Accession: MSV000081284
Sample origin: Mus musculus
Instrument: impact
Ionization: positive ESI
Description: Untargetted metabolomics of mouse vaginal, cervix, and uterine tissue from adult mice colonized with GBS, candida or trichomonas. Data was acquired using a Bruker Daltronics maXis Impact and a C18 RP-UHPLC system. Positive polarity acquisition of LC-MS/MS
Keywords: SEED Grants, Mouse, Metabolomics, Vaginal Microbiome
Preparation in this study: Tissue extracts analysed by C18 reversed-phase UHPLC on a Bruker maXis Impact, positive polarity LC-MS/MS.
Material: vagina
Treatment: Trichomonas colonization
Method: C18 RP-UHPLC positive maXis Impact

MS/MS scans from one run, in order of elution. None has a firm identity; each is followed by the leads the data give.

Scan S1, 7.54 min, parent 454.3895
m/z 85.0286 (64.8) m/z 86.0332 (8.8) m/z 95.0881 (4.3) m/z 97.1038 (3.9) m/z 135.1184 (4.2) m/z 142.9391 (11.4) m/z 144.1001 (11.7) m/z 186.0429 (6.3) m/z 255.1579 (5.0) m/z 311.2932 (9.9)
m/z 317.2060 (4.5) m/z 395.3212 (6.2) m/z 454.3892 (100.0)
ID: The ion is C27H52NO4+. This scan alone may not settle the call. (p = 0.97).
Peak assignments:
454.3892: precursor
311.2932: C20H39O2+ (C7H13NO2 lost)
255.1579: C14H23O4+ (C13H29N lost)
85.0286: C4H5O2+

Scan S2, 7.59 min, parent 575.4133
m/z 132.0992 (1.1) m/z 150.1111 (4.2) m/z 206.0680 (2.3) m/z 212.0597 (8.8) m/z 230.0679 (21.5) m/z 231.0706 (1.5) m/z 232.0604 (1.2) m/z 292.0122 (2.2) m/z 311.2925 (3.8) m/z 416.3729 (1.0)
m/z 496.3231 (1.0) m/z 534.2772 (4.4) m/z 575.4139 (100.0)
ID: Ion formula probably C29H60NaO9+. Another ion of the same compound would help confirm this.

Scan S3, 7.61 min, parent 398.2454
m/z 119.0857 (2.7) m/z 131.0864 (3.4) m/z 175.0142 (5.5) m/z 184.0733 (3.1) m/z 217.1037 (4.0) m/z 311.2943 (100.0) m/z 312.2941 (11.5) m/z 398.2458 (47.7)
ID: The ion is C26H33NNaO+. Another ion of the same compound would help confirm this. Much of the strong signal is not assigned to this ion.

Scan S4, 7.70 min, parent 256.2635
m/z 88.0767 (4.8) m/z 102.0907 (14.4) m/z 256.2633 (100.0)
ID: Likely formula C16H33NO ([M+H]+, ion C16H34NO+). This scan alone may not settle the call. (p = 0.84).
Chance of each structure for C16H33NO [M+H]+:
0.18 amylamine-C11:0, CCCCCCCCCCC(=O)NCCCCC
0.09 N-(3-methylbutyl)undecanamide, CCCCCCCCCCC(=O)NCCC(C)C
0.04 Palmitamide, CCCCCCCCCCCCCCCC(N)=O
0.04 N-dodecylbutanamide, CCCCCCCCCCCCNC(=O)CCC
0.03 N-tetradecylacetamide, CCCCCCCCCCCCCCNC(C)=O
0.62 none of these
Peak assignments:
256.2633: precursor
102.0907: C5H12NO+ (C11H22 lost)

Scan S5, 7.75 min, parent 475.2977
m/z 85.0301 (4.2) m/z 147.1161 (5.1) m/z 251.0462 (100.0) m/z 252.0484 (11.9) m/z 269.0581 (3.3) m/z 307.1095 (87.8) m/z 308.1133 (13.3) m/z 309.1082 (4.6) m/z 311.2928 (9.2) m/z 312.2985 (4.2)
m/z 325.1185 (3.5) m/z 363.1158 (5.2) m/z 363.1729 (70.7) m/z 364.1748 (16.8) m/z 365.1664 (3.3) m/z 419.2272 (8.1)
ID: Likely formula C28H43O4P ([M+H]+, ion C28H44O4P+). Likely class: Organic phosphoric acids and derivatives. (p = 0.89).
Chance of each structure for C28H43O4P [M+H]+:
0.30 bis(2,4-ditert-butylphenyl) hydrogen phosphate, CC(C)(C)c1ccc(OP(=O)(O)Oc2ccc(C(C)(C)C)cc2C(C)(C)C)c(C(C)(C)C)c1
0.07 bis(2,6-ditert-butylphenyl) hydrogen phosphate, CC(C)(C)c1cccc(C(C)(C)C)c1OP(=O)(O)Oc1c(C(C)(C)C)cccc1C(C)(C)C
0.04 CC(C)(C)CC(C)(C)c1ccc(OP(=O)(O)Oc2ccc(C(C)(C)CC(C)(C)C)cc2)cc1
0.03 bis(3,5-ditert-butylphenyl) hydrogen phosphate, CC(C)(C)c1cc(OP(=O)(O)Oc2cc(C(C)(C)C)cc(C(C)(C)C)c2)cc(C(C)(C)C)c1
0.56 none of these
Peak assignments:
363.1729: C20H28O4P+ (C8H16 lost)
307.1095: C16H20O4P+ (C12H24 lost)
251.0462: C12H12O4P+
147.1161: C11H15+

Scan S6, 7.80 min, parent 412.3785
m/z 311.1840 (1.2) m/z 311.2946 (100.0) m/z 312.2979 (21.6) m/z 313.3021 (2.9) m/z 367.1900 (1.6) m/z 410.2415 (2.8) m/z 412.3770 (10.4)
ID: Ion formula probably C25H50NO3+. (p = 0.74).
Chance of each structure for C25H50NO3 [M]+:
0.24 2-(4-methylmorpholin-4-ium-4-yl)ethyl octadecanoate, CCCCCCCCCCCCCCCCCC(=O)OCC[N+]1(C)CCOCC1
0.76 none of these
Peak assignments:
412.3770: precursor
311.2946: C20H39O2+ (C5H11NO lost)

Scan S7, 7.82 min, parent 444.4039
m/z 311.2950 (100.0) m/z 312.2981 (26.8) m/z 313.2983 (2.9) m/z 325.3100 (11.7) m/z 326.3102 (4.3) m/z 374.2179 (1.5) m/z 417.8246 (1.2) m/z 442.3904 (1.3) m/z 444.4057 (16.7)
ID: Ion formula probably C26H54NO4+. (p = 0.68).
Chance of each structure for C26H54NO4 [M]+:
0.11 CCCCCCCCCCCCCCCCCC(=O)OCC[N+](C)(C)CCOCCO (in silico)
0.89 none of these
Peak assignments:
444.4057: precursor
325.3100: C21H41O2+ (C5H13NO2 lost)
311.2950: C20H39O2+ (C6H15NO2 lost)

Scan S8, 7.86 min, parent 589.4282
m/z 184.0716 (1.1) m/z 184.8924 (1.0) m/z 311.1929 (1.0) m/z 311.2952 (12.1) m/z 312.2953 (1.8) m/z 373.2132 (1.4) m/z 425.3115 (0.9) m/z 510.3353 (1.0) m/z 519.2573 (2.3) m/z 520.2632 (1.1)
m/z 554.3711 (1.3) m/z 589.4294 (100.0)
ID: Ion formula probably C32H61O9+. This scan alone may not settle the call. (p = 0.59).
Chance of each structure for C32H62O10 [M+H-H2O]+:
0.18 polysorbate 60, CCCCCCCCCCCCCCCCCC(=O)OCCOCC(OCCO)C1OCC(OCCO)C1OCCO
0.82 none of these
Peak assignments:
589.4294: precursor
425.3115: C21H45O8+ (C11H16O lost)
311.2952: C20H39O2+

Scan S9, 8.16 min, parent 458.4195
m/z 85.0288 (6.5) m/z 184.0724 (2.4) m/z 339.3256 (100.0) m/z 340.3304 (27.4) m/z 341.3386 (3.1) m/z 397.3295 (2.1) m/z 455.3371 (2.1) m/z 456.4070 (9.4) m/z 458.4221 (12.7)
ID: Fragments with one fitting formula: 85.0288 C4H5O2+. Ranked ion formulas (unconfirmed): C27H56NO4+, score 0.32. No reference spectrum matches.

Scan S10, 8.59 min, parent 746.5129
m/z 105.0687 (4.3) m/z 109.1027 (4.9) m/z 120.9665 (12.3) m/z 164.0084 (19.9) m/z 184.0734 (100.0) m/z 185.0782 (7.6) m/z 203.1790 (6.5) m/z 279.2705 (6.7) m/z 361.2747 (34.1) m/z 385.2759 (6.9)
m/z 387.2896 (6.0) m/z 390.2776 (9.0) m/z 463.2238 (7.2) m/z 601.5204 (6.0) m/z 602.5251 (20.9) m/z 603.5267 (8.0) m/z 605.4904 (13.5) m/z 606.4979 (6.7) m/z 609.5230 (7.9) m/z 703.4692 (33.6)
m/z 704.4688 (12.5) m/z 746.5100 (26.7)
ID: Ion formula probably C41H74NNaO7P+. (p = 0.59).
Peak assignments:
746.5100: precursor
703.4692: C39H69NaO7P+ (C2H5N lost)
609.5230: C39H70NaO3+ (C2H4NO4P lost)
601.5204: C39H69O4+ (C2H5NNaO3P lost)
463.2238: C23H37NaO6P+
387.2896: C25H39O3+
361.2747: C23H37O3+
203.1790: C15H23+
164.0084: C2H8NNaO4P+

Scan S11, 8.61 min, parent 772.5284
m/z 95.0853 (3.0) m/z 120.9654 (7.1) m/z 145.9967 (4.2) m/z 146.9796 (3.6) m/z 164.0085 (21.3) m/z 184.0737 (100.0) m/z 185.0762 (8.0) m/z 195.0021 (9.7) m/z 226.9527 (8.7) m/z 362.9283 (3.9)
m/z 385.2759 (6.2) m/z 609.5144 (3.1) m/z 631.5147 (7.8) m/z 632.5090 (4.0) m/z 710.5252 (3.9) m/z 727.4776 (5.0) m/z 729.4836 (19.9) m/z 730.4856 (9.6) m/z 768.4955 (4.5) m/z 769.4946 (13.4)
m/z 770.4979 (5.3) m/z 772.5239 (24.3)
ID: Ion formula probably C43H76NNaO7P+. Likely class: Glycerophospholipids. Another ion of the same compound would help confirm this. (p = 0.89).
Peak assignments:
772.5239: precursor
729.4836: C41H71NaO7P+ (C2H5N lost)
195.0021: C3H9NaO6P+
164.0085: C2H8NNaO4P+
145.9967: C2H6NNaO3P+

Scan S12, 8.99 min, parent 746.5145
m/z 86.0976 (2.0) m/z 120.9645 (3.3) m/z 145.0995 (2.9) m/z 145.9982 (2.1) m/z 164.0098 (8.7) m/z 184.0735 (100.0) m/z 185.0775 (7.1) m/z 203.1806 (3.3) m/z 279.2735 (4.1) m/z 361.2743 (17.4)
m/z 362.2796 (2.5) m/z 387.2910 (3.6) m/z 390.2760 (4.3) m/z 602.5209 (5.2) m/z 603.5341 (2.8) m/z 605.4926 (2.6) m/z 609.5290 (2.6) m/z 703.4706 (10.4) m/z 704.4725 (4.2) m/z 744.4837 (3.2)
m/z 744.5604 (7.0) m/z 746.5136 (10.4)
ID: Ion formula probably C41H74NNaO7P+. (p = 0.59).
Peak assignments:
746.5136: precursor
361.2743: C23H37O3+

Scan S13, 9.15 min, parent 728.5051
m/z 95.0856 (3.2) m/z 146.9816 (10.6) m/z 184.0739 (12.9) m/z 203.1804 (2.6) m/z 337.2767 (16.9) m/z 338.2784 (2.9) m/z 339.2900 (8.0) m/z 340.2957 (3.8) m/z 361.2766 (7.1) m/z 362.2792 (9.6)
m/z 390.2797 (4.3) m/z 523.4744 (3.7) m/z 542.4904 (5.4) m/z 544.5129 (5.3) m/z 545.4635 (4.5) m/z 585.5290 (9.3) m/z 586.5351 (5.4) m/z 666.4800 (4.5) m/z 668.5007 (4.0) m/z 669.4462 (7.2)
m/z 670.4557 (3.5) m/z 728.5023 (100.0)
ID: Fragments with one fitting formula: 95.0856 C7H11+. Formula: undetermined. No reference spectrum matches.

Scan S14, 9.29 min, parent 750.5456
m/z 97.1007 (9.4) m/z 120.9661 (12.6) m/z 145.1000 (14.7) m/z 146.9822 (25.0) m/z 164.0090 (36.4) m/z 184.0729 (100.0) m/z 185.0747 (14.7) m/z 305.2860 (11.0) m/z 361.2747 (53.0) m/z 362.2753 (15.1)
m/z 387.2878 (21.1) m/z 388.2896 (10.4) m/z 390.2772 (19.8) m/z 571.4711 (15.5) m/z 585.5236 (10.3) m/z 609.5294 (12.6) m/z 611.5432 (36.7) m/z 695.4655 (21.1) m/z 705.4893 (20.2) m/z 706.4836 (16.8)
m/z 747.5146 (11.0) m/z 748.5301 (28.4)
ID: Ion formula probably C43H77NO7P+. This scan alone may not settle the call.

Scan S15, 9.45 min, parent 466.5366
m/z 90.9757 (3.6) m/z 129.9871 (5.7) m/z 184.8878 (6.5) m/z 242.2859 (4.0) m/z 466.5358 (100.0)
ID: Reads as inorganic or metal-containing ion. (p = 0.80)

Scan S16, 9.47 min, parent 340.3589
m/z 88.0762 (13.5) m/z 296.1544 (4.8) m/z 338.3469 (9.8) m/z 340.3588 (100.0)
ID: The ion is C22H46NO+. This scan alone may not settle the call.

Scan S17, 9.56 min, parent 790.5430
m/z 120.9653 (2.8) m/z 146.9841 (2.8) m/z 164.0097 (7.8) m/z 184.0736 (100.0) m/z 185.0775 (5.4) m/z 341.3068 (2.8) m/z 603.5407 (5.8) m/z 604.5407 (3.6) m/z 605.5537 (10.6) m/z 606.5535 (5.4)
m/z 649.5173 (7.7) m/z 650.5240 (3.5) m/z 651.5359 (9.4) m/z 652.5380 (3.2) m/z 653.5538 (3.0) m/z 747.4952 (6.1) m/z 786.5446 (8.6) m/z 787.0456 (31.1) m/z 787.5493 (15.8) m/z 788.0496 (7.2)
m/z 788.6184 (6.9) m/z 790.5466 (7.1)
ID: Ion formula probably C45H77NO8P+. This scan alone may not settle the call. (p = 0.58).
Peak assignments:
790.5466: precursor
747.4952: C43H72O8P+ (C2H5N lost)
651.5359: C43H71O4+ (C2H6NO4P lost)
649.5173: C43H69O4+ (C2H8NO4P lost)
605.5537: C42H71NO+•
184.0736: C5H15NO4P+
164.0097: C4H7NO4P+

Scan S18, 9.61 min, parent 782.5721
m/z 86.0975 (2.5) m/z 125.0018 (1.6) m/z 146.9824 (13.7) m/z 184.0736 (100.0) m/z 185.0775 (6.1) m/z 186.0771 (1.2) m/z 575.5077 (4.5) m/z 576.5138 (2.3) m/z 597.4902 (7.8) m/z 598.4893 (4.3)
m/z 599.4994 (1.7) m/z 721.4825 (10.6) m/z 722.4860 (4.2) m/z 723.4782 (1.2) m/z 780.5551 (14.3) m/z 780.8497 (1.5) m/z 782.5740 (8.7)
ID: Ion formula probably C44H81NO8P+. Likely class: Glycerophospholipids. (p = 0.70).
Peak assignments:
782.5740: precursor
184.0736: C5H15NO4P+

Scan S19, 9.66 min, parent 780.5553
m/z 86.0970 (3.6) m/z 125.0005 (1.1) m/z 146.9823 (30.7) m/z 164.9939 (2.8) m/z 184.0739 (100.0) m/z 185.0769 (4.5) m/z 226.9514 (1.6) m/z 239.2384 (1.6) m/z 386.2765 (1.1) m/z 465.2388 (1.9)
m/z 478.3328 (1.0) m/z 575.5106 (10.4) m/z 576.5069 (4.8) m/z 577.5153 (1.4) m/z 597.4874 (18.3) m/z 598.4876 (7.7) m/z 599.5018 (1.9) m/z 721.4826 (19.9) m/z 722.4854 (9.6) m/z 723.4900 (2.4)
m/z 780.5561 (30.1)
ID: Ion formula probably C42H80NNaO8P+. (p = 0.62).
Peak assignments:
780.5561: precursor
146.9823: C2H5NaO4P+

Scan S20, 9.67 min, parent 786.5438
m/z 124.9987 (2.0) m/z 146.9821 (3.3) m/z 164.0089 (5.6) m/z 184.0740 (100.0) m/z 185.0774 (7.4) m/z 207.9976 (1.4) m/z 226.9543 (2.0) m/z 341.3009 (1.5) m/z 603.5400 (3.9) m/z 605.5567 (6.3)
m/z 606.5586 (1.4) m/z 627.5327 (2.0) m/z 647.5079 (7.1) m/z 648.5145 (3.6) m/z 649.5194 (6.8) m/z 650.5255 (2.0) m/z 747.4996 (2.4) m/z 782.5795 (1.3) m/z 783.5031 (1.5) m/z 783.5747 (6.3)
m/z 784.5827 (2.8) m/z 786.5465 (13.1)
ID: A weak lead: PC 38:7, C46H78NO8P, [M+H-H2O]+. Another ion of the same compound would help confirm this. (p = 0.53).
Peak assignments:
786.5465: precursor
184.0740: C5H15NO4P+

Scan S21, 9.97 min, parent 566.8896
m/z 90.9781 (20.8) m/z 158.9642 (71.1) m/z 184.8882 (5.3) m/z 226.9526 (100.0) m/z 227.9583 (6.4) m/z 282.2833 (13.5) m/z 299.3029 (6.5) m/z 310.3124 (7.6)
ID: Reads as salt cluster ion (C8O8F12Na5+). (p = 0.82)

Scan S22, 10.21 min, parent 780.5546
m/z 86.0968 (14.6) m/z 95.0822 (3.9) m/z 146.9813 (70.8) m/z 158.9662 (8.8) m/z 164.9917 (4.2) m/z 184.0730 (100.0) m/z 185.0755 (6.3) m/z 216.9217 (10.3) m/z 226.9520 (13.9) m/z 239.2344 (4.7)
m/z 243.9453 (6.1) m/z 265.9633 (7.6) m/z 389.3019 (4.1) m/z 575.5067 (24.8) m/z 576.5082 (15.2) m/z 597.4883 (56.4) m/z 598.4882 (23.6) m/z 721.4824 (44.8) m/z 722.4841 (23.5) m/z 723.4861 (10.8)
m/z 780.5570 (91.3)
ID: Mass differences fit C3H9N to 721.4824. Fragments with one fitting formula: 86.0968 C5H12N+. Formula: undetermined. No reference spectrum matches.
